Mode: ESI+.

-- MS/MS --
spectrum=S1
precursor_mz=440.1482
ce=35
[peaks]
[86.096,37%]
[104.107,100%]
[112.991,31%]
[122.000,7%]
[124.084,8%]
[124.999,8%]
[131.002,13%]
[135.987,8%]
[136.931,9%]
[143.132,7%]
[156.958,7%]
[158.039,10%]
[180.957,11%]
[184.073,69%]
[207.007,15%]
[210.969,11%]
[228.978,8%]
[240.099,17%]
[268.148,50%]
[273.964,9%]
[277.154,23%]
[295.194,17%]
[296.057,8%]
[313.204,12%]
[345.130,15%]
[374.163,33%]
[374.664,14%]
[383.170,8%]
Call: Fragments with one fitting formula: 104.107 C5H14NO+, 86.096 C5H12N+. Often a marker: 104.107 (choline); isomers are possible. Formula: undetermined. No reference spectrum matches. The spectrum may be mixed. RT 11.7 min.

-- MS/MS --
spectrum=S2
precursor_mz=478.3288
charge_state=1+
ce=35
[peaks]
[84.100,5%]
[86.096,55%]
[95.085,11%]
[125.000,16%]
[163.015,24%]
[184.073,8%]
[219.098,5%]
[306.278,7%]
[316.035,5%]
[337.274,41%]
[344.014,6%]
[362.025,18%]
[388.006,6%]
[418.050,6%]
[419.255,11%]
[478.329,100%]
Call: Ion formula C24H49NO6P+; adduct and structure open. RT 11.8 min.
Fragment ions: 86.096 C5H12N+; 95.085 C7H11+; 125.000 C2H6O4P+; 163.015 C5H8O4P+; 184.073 C5H15NO4P+; 306.278 C20H36NO+; 337.274 C21H37O3+; 419.255 C21H40O6P+ (loss of C3H9N); 478.329 precursor

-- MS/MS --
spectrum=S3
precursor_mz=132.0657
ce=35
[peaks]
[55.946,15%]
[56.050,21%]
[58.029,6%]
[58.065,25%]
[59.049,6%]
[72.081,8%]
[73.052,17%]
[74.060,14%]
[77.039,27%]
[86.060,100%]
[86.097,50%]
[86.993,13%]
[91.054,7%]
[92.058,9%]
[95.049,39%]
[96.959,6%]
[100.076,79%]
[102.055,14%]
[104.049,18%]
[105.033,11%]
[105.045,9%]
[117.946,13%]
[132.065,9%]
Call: Ion C5H10NO3+, likely [M+H]+ of C5H9NO3; structure open. The spectrum may be mixed. RT 11.7 min.

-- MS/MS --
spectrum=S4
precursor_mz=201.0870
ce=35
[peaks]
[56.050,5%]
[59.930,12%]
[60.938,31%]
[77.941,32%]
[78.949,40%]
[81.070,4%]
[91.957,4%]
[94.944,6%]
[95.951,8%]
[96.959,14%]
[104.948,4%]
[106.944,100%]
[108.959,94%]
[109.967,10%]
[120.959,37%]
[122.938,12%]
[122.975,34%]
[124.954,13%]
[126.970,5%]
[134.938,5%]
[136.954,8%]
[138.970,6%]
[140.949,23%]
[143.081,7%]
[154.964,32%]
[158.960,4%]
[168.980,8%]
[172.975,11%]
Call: Reads as inorganic or metal-containing ion. RT 11.7 min.

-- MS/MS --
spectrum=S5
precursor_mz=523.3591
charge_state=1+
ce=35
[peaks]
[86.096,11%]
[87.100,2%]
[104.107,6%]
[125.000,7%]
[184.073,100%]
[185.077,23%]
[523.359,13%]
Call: Ion formula C26H53NO7P+; adduct and structure open. Likely class: Glycerophospholipids. The selected precursor is its M+1 isotope peak. RT 11.7 min.

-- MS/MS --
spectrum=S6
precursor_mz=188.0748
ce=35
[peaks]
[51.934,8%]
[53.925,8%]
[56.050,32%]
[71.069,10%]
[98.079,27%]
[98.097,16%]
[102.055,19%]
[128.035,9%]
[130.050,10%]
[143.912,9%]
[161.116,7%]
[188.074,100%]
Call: Ion formula C7H11N2O4+; adduct and structure open. The selected precursor is its M+1 isotope peak. RT 11.7 min.

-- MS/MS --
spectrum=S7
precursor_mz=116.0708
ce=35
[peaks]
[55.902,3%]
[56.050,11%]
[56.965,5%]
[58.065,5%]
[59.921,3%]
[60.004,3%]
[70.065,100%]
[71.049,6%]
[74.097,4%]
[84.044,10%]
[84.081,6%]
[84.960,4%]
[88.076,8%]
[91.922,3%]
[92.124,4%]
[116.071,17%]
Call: Ion C5H10NO2+, likely [M+H]+ of C5H9NO2; structure open. Likely class: Carboxylic acids and derivatives. RT 11.7 min.
Fragment ions: 56.050 C3H6N+ (loss of C2H4O2); 58.065 C3H8N+ (loss of C2H2O2); 70.065 C4H8N+ (loss of CH2O2); 71.049 C4H7O+ (loss of CH3NO); 84.044 C4H6NO+ (loss of CH4O); 88.076 C4H10NO+ (loss of CO); 116.071 precursor
Chance of each structure for C5H9NO2 [M+H]+: Proline, O=C(O)C1CCCN1: 0.35; other: 0.65

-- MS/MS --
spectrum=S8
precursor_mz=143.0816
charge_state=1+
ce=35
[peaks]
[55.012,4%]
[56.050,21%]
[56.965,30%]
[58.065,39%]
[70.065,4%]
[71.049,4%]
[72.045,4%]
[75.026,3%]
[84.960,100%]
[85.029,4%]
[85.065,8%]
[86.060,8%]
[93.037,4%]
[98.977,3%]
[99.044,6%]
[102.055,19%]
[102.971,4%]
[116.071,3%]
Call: Ion formula C6H11N2O2+; adduct and structure open. Much of the strong signal is not assigned to this ion. RT 11.7 min.

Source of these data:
MS platform: Thermo Orbitrap ID-X tribrid
This injection: run type: pooled QC; chromatography: Reversed phase; Thermo Accucore C18 (100 2.1mm, 2.6um); material: Blood (plasma)
Data set: Metabolomics of COVID patients
